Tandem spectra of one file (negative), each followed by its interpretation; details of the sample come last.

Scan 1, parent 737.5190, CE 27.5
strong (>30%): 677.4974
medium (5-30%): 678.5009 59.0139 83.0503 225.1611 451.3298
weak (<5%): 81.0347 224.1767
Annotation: Mass differences fit C2H4O2 to 677.4974. Small ions: 83.0503 C5H7O-, 59.0139 C2H3O2-.

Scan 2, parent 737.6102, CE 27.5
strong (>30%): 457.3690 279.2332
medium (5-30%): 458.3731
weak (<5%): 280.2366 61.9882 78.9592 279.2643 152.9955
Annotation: Best ion formula, uncertain: C48H81O5-.
Peaks:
- 279.2332 C18H31O2-
- 457.3690 C30H49O3-

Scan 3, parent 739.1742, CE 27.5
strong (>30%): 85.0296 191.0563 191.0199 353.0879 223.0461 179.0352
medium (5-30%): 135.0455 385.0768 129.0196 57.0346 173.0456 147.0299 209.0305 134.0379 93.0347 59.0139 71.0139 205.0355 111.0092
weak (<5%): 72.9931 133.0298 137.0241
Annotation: Best ion formula, uncertain: C32H35O20-.
Peaks:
- 57.0346 C3H5O-
- 59.0139 C2H3O2-
- 71.0139 C3H3O2-
- 72.9931 C2HO3-
- 85.0296 C4H5O2-
- 93.0347 C6H5O-
- 111.0092 C5H3O3-
- 129.0196 C5H5O4-
- 133.0298 C8H5O2-
- 135.0455 C8H7O2-
- 137.0241 C7H5O3-
- 147.0299 C5H7O5-
- 173.0456 C7H9O5-
- 179.0352 C9H7O4-
- 191.0199 C6H7O7-
- 191.0563 C7H11O6-
- 205.0355 C7H9O7-
- 209.0305 C6H9O8-
- 223.0461 C7H11O8-
- 353.0879 C16H17O9-

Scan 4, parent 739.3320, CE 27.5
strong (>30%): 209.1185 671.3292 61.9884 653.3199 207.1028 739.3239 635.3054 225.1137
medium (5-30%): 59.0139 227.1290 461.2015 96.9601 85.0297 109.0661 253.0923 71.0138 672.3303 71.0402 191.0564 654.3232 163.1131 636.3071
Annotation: Small ions: 163.1131 C11H15O-, 109.0661 C7H9O-, 85.0297 C4H5O2-, 71.0138 C3H3O2-, 59.0139 C2H3O2-.

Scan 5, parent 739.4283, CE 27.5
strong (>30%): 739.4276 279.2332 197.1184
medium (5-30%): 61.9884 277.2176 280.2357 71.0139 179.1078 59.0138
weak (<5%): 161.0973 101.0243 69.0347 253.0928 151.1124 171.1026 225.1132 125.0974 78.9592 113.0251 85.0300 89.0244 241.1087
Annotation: Small ions: 101.0243 C4H5O3-, 71.0139 C3H3O2-, 59.0138 C2H3O2-.

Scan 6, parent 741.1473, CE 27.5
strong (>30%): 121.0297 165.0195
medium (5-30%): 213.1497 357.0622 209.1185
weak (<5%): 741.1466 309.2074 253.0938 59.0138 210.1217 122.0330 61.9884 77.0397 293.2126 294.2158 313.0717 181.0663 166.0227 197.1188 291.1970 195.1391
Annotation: [M-H]- of C38H30O16; best candidate, uncertain: O=C(O)c1ccc(C(=O)OCCOC(=O)c2ccc(C(=O)OCCOC(=O)c3ccc(C(=O)OCCOC(=O)c4ccc(C(=O)O)cc4)cc3)cc2)cc1.
Possible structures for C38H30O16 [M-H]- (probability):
- 54% O=C(O)c1ccc(C(=O)OCCOC(=O)c2ccc(C(=O)OCCOC(=O)c3ccc(C(=O)OCCOC(=O)c4ccc(C(=O)O)cc4)cc3)cc2)cc1
- 3% O=C(O)c1cccc(C(=O)OCCOC(=O)c2cccc(C(=O)OCCOC(=O)c3cccc(C(=O)OCCOC(=O)c4cccc(C(=O)O)c4)c3)c2)c1 (in silico)
- 43% none of these
Peaks:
- 121.0297 C7H5O2-
- 165.0195 C8H5O4-
- 357.0622 C18H13O8-
- 741.1466 C38H29O16- (precursor)

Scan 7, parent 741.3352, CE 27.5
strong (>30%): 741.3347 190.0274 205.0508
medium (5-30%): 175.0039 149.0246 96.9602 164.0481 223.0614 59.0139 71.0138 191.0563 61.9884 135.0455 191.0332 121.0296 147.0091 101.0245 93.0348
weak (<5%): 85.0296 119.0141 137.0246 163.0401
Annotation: C36H53O16-; most likely C36H54O16 as [M-H]-. No structure assigned.
Peaks:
- 59.0139 C2H3O2-
- 71.0138 C3H3O2-
- 85.0296 C4H5O2-
- 93.0348 C6H5O-
- 101.0245 C4H5O3-
- 121.0296 C7H5O2-
- 135.0455 C8H7O2-
- 137.0246 C7H5O3-
- 149.0246 C8H5O3-
- 163.0401 C9H7O3-
- 164.0481 C9H8O3-•
- 190.0274 C10H6O4-•
- 191.0563 C7H11O6-
- 205.0508 C11H9O4-
- 223.0614 C11H11O5-
- 741.3347 C36H53O16- (precursor)

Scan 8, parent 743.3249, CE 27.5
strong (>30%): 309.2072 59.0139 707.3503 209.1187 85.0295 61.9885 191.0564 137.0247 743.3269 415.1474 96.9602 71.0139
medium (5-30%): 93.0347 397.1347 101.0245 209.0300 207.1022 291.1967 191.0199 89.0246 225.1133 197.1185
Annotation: Mass differences fit HCl to 707.3503. Small ions: 101.0245 C4H5O3-, 93.0347 C6H5O-, 89.0246 C3H5O3-, 85.0295 C4H5O2-, 71.0139 C3H3O2-, 59.0139 C2H3O2-. Possible markers: 93.0347 (phenolate), 89.0246 (lactate).

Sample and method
Species named by the depositors: Phyllostachys edulis
Acquired on: Q Exactive
Project: Reference metabolome of Phyllostachys edulis, several tissues, redundant spectra removed
